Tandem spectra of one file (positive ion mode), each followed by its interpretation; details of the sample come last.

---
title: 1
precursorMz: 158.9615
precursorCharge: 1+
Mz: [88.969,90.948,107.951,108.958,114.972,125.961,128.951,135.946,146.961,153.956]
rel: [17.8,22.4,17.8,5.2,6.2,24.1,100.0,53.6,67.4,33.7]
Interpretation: Likely inorganic or metal-containing ion. Eluted at 2.3 min.

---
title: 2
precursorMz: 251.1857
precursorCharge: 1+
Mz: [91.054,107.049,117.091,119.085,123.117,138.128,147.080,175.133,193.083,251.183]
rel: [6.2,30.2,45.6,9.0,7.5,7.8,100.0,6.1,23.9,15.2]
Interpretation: Composition C12H27O5+; not identified further. This scan alone may not settle the call. Eluted at 2.5 min.

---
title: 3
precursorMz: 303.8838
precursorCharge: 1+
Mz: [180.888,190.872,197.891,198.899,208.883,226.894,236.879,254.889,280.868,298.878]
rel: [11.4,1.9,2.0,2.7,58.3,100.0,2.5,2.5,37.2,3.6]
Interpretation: Likely inorganic or metal-containing ion. Eluted at 2.4 min.

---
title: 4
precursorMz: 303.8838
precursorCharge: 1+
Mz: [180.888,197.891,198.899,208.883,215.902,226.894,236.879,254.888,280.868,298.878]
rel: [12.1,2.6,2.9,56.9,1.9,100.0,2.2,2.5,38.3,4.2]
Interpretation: Likely inorganic or metal-containing ion. Eluted at 2.3 min.

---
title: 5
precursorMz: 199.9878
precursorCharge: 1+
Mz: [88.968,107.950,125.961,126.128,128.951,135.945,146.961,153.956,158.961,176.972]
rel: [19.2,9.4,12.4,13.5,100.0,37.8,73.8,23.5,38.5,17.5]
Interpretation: Likely inorganic or metal-containing ion. Eluted at 2.7 min.

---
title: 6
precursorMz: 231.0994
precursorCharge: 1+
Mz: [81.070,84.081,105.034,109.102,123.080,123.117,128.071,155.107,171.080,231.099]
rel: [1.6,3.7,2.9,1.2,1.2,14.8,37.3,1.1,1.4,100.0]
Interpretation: Composition C12H16NaO3+; not identified further. Another ion of the same compound would help confirm this. Eluted at 2.9 min.

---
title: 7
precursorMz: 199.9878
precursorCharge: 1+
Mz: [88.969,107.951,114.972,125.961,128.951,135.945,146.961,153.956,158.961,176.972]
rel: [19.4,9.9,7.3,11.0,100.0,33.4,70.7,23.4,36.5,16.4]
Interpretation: Likely inorganic or metal-containing ion. Eluted at 1.9 min.

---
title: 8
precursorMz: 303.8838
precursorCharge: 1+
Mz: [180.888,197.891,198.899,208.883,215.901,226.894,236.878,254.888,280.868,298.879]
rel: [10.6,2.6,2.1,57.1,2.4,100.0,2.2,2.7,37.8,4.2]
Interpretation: Likely inorganic or metal-containing ion. Eluted at 2.5 min.

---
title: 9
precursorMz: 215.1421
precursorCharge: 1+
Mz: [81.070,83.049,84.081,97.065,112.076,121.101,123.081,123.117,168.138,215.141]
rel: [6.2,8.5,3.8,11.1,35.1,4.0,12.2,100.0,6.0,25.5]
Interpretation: Fragments with one fitting formula: 123.117 C9H15+, 97.065 C6H9O+, 83.049 C5H7O+, 81.070 C6H9+. No formula scored well. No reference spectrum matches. Eluted at 2.0 min.

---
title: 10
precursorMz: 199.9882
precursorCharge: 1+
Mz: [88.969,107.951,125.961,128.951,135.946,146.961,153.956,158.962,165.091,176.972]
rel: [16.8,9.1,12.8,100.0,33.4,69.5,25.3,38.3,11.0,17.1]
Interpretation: Likely inorganic or metal-containing ion. Eluted at 2.2 min.

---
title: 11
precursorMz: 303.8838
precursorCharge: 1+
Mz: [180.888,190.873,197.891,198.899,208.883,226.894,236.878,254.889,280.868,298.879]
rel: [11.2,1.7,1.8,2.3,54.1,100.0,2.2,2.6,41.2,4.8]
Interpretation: Likely inorganic or metal-containing ion. Eluted at 2.0 min.

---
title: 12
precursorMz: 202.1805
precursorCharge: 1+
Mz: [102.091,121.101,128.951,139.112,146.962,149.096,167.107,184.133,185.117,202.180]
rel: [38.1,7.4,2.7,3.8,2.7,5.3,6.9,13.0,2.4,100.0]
ion: ["C5H12NO+","C9H13+ loss of C2H11NO2",null,"C9H15O+ loss of C2H9NO",null,null,null,null,null,"C11H24NO2+ precursor"]
Interpretation: [M+H]+ of C11H23NO2; a weak lead is 4-Hydroxy-1-(2-hydroxyethyl)-2,2,6,6-tetramethylpiperidine, CC1(C)CC(O)CC(C)(C)N1CCO or something close to it. Eluted at 2.6 min.
Chance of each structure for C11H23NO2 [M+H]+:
- 4-Hydroxy-1-(2-hydroxyethyl)-2,2,6,6-tetramethylpiperidine, CC1(C)CC(O)CC(C)(C)N1CCO, p=0.43
- none of these, p=0.57

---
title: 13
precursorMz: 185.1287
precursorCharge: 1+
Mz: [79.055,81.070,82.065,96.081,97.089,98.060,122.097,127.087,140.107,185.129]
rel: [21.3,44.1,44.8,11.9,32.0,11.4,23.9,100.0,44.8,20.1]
ion: ["C6H7+","C6H9+","C5H8N+","C6H10N+ loss of C3H7NO2",null,"C5H8NO+ loss of C4H9NO","C8H12N+ loss of CH5NO2","C6H11N2O+ loss of C3H6O","C8H14NO+ loss of CH3NO","C9H17N2O2+ precursor"]
Interpretation: Ion C9H17N2O2+, likely [M+H]+ of C9H16N2O2; structure open. Eluted at 2.2 min.

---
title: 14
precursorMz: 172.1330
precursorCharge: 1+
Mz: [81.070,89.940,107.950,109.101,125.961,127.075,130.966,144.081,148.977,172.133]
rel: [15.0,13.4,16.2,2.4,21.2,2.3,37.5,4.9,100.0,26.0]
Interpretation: Composition C9H18NO2+; not identified further. Much of the strong signal is not assigned to this ion. Eluted at 2.0 min.

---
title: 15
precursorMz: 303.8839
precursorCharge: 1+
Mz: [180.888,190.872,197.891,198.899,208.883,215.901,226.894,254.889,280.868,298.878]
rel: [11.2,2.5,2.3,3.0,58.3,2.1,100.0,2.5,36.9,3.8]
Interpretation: Likely inorganic or metal-containing ion. Eluted at 2.7 min.

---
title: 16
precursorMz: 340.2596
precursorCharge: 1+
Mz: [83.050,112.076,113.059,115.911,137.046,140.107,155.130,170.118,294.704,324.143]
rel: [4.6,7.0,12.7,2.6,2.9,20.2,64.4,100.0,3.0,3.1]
ion: ["C5H7O+","C6H10NO+","C6H9O2+",null,null,"C8H14NO+",null,"C9H16NO2+",null,null]
Interpretation: Best ion formula, uncertain: C18H34N3O3+. Eluted at 2.4 min.

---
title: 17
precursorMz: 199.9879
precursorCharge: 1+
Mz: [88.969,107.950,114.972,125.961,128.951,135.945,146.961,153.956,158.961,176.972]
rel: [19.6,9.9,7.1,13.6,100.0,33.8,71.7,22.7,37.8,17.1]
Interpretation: Likely inorganic or metal-containing ion. Eluted at 2.5 min.

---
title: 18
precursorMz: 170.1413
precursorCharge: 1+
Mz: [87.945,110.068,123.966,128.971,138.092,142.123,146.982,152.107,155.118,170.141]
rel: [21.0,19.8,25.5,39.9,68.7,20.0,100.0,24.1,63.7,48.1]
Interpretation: Fragments with one fitting formula: 155.118 C8H15N2O+, 142.123 C8H16NO+. No formula scored well. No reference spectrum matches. Eluted at 2.0 min.

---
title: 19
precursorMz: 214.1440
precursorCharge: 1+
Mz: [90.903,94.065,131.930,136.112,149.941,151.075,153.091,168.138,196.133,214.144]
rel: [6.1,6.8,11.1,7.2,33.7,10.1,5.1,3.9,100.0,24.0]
ion: [null,"C6H8N+",null,"C9H14N+ loss of C2H6O3",null,"C9H11O2+ loss of C2H9NO","C9H13O2+ loss of C2H7NO",null,"C11H18NO2+ loss of H2O","C11H20NO3+ precursor"]
Interpretation: Ion C11H20NO3+, likely [M+H]+ of C11H19NO3; structure open. Eluted at 2.1 min.

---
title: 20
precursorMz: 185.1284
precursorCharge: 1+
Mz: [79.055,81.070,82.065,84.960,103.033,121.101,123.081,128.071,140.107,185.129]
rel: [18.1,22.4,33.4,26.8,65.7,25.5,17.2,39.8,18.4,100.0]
ion: ["C6H7+","C6H9+","C5H8N+",null,null,null,null,"C6H10NO2+ loss of C3H7N","C8H14NO+ loss of CH3NO","C9H17N2O2+ precursor"]
Interpretation: Best ion formula, uncertain: C9H17N2O2+. Eluted at 2.0 min.

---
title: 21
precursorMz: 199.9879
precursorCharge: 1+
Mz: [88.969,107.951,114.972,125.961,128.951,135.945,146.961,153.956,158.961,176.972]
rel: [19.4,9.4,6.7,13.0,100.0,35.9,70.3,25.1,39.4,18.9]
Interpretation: Likely inorganic or metal-containing ion. Eluted at 2.3 min.

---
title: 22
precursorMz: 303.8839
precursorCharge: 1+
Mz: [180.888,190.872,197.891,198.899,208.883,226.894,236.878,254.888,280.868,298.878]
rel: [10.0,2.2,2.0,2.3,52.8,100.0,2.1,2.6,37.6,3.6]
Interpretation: Likely inorganic or metal-containing ion. Eluted at 2.6 min.

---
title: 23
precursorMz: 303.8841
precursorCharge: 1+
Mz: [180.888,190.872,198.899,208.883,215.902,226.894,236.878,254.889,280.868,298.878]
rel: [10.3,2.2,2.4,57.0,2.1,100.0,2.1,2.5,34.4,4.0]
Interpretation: Likely inorganic or metal-containing ion. Eluted at 2.1 min.

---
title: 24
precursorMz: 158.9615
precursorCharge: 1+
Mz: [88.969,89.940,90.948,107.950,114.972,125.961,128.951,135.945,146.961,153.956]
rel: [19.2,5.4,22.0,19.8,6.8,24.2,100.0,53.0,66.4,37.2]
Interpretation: Likely inorganic or metal-containing ion. Eluted at 2.1 min.

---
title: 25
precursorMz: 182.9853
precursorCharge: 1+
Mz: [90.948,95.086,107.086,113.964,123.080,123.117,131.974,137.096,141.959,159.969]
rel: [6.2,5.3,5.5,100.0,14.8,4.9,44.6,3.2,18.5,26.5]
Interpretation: Likely inorganic or metal-containing ion. This scan alone may not settle the call. Eluted at 2.7 min.

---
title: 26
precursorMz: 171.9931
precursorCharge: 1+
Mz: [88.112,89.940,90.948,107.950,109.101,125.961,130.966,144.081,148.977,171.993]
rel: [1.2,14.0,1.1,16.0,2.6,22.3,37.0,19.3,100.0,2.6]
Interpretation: Likely inorganic or metal-containing ion. Eluted at 2.3 min.

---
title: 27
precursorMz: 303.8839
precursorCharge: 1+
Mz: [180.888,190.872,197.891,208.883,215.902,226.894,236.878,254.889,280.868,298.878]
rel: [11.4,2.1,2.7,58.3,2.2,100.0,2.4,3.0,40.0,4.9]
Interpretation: Likely inorganic or metal-containing ion. Eluted at 2.8 min.

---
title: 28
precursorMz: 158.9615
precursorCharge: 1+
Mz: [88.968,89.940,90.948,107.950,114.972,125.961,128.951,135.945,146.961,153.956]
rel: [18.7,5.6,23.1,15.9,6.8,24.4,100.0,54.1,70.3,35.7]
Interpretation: Likely inorganic or metal-containing ion. Eluted at 2.8 min.

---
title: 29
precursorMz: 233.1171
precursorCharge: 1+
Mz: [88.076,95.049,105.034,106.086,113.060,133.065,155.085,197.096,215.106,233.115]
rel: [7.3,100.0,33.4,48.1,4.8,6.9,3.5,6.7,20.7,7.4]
ion: [null,"C6H7O+","C7H5O+",null,"C6H9O2+","C9H9O+",null,"C14H13O+ loss of 2 H2O","C14H15O2+ loss of H2O","C14H17O3+ precursor"]
Interpretation: Ion C14H17O3+, likely [M+H]+ of C14H16O3; structure open. Likely class: Organooxygen compounds. Eluted at 2.6 min.

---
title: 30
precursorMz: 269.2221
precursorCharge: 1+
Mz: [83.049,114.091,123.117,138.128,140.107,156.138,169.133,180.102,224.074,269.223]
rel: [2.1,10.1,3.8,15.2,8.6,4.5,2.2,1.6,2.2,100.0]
ion: ["C5H7O+","C6H12NO+","C9H15+","C9H16N+","C8H14NO+","C9H18NO+","C9H17N2O+",null,null,"C15H29N2O2+ precursor"]
Interpretation: Best ion formula, uncertain: C15H29N2O2+. Eluted at 2.1 min.
Chance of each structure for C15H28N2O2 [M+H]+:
- 1-(1-hydroxy-2,2,6,6-tetramethylpiperidin-4-yl)azepan-2-one, CC1(C)CC(N2CCCCCC2=O)CC(C)(C)N1O, p=0.36
- CC1CCCC(=O)N1C1CC(C)(C)N(O)C(C)(C)C1, p=0.09
- none of these, p=0.55

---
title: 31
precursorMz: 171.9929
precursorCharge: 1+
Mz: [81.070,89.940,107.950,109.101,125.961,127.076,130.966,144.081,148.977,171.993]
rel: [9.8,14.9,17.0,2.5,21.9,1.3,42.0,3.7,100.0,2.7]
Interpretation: Likely inorganic or metal-containing ion. Eluted at 1.9 min.

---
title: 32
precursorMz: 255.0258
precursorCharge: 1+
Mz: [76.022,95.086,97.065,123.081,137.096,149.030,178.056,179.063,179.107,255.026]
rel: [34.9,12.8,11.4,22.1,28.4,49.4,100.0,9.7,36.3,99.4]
ion: ["C2H6NS+","C7H11+","C6H9O+",null,null,"C8H7NS+•","C9H10N2S+•","C9H11N2S+ loss of CO2S",null,"C10H11N2O2S2+ precursor"]
Interpretation: Best ion formula, uncertain: C10H11N2O2S2+. Eluted at 2.7 min.

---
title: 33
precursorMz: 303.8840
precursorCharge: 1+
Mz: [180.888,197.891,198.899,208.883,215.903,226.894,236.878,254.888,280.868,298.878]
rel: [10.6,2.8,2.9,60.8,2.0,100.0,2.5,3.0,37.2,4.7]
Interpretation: Likely inorganic or metal-containing ion. Eluted at 2.2 min.

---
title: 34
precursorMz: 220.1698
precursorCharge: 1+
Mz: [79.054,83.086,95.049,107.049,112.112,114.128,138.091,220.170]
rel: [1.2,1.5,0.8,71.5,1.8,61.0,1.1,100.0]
ion: [null,null,null,"C7H7O+",null,"C7H16N+",null,"C14H22NO+ precursor"]
Interpretation: [M+H]+ of C14H21NO; best candidate, uncertain: 2-[[cyclohexyl(methyl)amino]methyl]phenol, CN(Cc1ccccc1O)C1CCCCC1. Likely class: Benzene and substituted derivatives. Eluted at 2.4 min.
Chance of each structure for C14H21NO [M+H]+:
- 2-[[cyclohexyl(methyl)amino]methyl]phenol, CN(Cc1ccccc1O)C1CCCCC1, p=0.60
- none of these, p=0.40

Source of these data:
Sample origin: Marinobacter
Acquired on: Q Exactive
Preparation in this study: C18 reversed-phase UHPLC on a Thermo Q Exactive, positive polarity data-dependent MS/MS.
Treatment: iron 3 mM
Dataset: Bacterial inhibitory zone exp 20190118
Tags: bacteria
